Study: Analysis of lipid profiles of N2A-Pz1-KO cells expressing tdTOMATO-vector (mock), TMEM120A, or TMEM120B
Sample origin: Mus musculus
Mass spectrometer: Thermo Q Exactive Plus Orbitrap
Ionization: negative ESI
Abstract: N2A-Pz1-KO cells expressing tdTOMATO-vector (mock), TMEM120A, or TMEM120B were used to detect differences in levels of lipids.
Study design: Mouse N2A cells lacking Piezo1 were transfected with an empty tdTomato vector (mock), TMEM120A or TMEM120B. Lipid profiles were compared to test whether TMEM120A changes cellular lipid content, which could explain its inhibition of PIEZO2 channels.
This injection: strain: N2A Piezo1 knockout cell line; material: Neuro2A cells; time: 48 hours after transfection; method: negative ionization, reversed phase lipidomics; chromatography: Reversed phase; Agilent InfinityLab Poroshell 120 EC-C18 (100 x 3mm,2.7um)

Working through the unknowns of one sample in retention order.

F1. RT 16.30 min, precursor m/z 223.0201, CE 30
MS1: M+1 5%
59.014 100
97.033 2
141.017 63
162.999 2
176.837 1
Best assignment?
Probably not a sample metabolite as such: salt cluster ion, C6H9O6Na2-.

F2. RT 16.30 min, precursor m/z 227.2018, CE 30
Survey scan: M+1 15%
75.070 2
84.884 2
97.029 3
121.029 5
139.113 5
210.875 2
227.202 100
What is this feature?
C14H27O2-; most likely C14H28O2 as [M-H]-. No structure assigned.

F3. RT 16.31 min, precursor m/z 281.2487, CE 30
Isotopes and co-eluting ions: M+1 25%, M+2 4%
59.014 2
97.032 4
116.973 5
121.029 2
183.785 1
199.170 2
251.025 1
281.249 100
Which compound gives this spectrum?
Tentative composition C18H33O2-.

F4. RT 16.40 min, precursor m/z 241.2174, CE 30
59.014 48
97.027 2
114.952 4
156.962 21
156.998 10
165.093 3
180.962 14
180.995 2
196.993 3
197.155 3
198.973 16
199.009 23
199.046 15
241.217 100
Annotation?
C15H29O2-; most likely C15H30O2 as [M-H]-. No structure assigned. The spectrum may be mixed.

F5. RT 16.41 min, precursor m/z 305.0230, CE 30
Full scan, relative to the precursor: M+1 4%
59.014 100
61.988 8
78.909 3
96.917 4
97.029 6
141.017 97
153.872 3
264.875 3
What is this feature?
Probably not a sample metabolite as such: salt cluster ion, C8H12O8Na3-.

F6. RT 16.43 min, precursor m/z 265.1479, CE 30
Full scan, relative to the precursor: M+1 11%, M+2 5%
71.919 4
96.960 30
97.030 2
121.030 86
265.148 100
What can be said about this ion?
Composition C12H25O4S-; not identified further.

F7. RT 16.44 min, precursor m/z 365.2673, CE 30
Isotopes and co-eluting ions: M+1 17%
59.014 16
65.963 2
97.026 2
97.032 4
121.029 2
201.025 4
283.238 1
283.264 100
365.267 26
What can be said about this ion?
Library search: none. Formula: undetermined. By mass alone: 59.014 C2H3O2-.

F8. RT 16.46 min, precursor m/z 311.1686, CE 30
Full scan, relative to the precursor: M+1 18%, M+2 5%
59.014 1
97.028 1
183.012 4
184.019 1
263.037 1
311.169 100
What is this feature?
Tentative composition C17H27O3S-.
Peak assignments: 59.014 C2H3O2-; 183.012 C8H7O3S-; 184.019 C8H8O3S-•; 311.169 C17H27O3S- precursor
Ranked candidates for C17H28O3S [M-H]-: 4-undecan-3-ylbenzenesulfonic acid, CCCCCCCCC(CC)c1ccc(S(=O)(=O)O)cc1: 0.23; 4-undecylbenzenesulfonic acid, CCCCCCCCCCCc1ccc(S(=O)(=O)O)cc1: 0.09; C11-LAS, CCCCCCC(CCCC)c1ccc(S(=O)(=O)O)cc1: 0.03; none of these: 0.65

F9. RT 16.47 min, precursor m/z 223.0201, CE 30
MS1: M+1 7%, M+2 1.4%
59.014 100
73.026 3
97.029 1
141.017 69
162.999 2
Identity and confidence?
Probably not a sample metabolite as such: salt cluster ion, C6H9O6Na2-.

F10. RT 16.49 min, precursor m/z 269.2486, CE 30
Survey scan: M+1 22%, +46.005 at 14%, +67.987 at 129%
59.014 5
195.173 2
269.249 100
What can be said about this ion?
Tentative composition C17H33O2-. A better scan would help confirm this.
Peak assignments: 59.014 C2H3O2-; 269.249 C17H33O2- precursor

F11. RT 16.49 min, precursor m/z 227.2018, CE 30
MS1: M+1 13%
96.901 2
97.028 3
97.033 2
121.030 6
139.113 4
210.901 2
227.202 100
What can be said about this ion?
Composition C14H27O2-; not identified further.

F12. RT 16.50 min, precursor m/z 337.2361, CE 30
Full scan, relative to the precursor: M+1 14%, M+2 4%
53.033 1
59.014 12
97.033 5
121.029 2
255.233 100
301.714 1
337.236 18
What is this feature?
Tentative composition C18H34NaO4-. This ion alone may not settle the call.
Peak assignments: 59.014 C2H3O2-; 255.233 C16H31O2- loss of C2H3NaO2; 337.236 C18H34NaO4- precursor

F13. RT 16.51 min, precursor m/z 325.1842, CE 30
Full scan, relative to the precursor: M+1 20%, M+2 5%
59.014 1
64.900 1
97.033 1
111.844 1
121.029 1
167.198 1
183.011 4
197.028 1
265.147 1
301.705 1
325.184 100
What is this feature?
C18H29O3S-; most likely C18H30O3S as [M-H]-. No structure assigned. Class: Benzene and substituted derivatives. A better scan would help confirm this.
Peak assignments: 59.014 C2H3O2-; 121.029 C7H5O2-; 183.011 C8H7O3S-; 197.028 C9H9O3S-; 325.184 C18H29O3S- precursor
Ranked candidates for C18H30O3S [M-H]-: Dodecylbenzenesulfonic acid, CCCCCCCCCCCCc1ccc(S(=O)(=O)O)cc1: 0.30; 4-dodecan-3-ylbenzenesulfonic acid, CCCCCCCCCC(CC)c1ccc(S(=O)(=O)O)cc1: 0.08; 2-dodecylbenzenesulfonic acid, CCCCCCCCCCCCc1ccccc1S(=O)(=O)O: 0.08; 3-dodecylbenzenesulfonic acid, CCCCCCCCCCCCc1cccc(S(=O)(=O)O)c1: 0.05; 4-dodecan-5-ylbenzenesulfonic acid, CCCCCCCC(CCCC)c1ccc(S(=O)(=O)O)cc1: 0.03; none of these: 0.46

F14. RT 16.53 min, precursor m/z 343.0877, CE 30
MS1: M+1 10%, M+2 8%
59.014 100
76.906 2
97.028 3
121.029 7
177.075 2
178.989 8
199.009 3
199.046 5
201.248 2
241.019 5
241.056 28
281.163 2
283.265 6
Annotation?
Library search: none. Ranked ion formulas (unconfirmed): C11H19O12- (70% of fragment height); C16H15N4O3S- (74% of fragment height). If right, neutral C11H20O12, [M-H]-. If C11H19O12-: fragment formulas: 241.056 C7H13O9-, 241.019 C6H9O10-, 199.046 C5H11O8-, 121.029 C7H5O2-, 59.014 C2H3O2-.

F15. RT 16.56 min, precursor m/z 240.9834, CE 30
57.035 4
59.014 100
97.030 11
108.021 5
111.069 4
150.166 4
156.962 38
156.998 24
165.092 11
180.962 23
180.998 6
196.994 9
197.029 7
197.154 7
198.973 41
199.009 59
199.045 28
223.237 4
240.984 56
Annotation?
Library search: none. Formula: undetermined. Losses from the precursor: C2H2O to 198.973. The spectrum may be mixed.

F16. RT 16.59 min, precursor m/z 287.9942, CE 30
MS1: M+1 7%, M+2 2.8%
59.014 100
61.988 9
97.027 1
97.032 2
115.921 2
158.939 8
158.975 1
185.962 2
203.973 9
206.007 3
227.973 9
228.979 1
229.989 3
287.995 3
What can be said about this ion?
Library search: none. Ranked ion formulas (unconfirmed): C6H11NO8PS- (85% of fragment height). By mass alone: 59.014 C2H3O2-.

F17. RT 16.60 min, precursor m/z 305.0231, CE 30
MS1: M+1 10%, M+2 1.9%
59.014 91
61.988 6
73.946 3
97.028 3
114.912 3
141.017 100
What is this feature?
Probably not a sample metabolite as such: salt cluster ion, C8H12O8Na3-.

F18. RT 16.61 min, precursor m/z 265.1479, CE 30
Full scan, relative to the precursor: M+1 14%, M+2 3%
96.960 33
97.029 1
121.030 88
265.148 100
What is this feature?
Composition C12H25O4S-; not identified further.

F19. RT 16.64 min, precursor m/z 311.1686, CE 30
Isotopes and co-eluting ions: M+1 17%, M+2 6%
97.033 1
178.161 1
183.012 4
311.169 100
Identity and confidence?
[M-H]- of C17H28O3S; a weak lead is C11-LAS, CCCCCCC(CCCC)c1ccc(S(=O)(=O)O)cc1 or something close to it.
Peak assignments: 183.012 C8H7O3S-; 311.169 C17H27O3S- precursor
Ranked candidates for C17H28O3S [M-H]-: C11-LAS, CCCCCCC(CCCC)c1ccc(S(=O)(=O)O)cc1: 0.23; 4-undecan-3-ylbenzenesulfonic acid, CCCCCCCCC(CC)c1ccc(S(=O)(=O)O)cc1: 0.08; none of these: 0.69
